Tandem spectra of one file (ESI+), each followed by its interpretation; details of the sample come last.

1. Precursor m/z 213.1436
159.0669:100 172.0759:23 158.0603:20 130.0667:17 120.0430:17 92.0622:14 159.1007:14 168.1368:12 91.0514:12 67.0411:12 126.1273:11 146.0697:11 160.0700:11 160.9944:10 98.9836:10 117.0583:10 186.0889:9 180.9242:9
No annotation. Elutes at 4.6 min.

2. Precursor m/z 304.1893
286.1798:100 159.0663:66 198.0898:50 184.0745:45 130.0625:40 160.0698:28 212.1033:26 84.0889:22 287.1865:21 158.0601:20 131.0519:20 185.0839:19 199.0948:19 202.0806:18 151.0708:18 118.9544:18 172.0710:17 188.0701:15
Precursor loses H2O to 286.1798. Formula candidates: C18H26NO3+ (40% of fragment height). The first would be C18H25NO3 as [M+H]+. If C18H26NO3+: fragments: 286.1798 C18H24NO2+, 188.0701 C11H10NO2+, 158.0601 C10H8NO+. Elutes at 5.5 min.

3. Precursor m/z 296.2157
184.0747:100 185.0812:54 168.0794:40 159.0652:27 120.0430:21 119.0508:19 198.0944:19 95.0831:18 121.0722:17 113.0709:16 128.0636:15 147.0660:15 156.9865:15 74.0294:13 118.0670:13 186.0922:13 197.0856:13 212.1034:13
No confident match or formula. Elutes at 6.5 min.

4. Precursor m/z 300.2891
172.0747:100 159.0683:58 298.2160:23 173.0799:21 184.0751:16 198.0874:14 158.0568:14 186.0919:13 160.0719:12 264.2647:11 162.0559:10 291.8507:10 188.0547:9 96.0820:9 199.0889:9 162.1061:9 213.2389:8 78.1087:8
Ion formula probably C18H38NO2+. Much of the strong signal is not assigned to this ion. Elutes at 6.6 min.

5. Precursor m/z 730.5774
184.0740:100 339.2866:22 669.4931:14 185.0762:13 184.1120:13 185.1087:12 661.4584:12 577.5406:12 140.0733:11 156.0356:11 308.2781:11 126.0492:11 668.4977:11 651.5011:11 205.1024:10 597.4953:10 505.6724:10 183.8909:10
Ion formula probably C41H81NO7P+. Confidence 0.57. Elutes at 8.1 min.
Fragment ions: m/z 668.4977 C38H71NO6P+ loss of C3H10O | m/z 597.4953 C36H70O4P+ loss of C5H11NO3 | m/z 339.2866 C21H39O3+ | m/z 184.1120 C13H14N+

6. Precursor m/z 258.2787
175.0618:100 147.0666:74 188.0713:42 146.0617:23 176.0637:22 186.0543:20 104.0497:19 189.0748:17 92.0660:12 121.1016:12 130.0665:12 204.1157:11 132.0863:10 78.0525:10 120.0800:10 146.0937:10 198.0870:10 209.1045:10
Unassigned. Elutes at 9.0 min.

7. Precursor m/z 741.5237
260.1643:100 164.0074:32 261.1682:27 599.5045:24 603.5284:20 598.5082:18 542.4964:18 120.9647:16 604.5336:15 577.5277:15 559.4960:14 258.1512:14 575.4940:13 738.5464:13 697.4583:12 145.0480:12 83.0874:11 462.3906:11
Ion formula probably C41H75NO8P+. The selected precursor is its M+1 isotope peak. Confidence 0.69. Elutes at 10.9 min.

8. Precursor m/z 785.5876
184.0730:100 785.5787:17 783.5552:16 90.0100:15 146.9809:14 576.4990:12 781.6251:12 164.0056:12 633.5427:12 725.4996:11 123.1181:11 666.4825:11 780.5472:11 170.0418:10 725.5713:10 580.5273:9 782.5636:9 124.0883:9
Tentatively the lipid PC 36:3 (C44H82NO8P, [M+H]+). The selected precursor is its M+1 isotope peak. Confidence 0.65. Elutes at 11.7 min.

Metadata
Organism listed for the study: Homo sapiens
Mass spectrometer: maXis
Preparation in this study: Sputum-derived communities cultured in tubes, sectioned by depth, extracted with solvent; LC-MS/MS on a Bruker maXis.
Material: sputum culture section
Dataset: 3D WinCF Tubes
Repository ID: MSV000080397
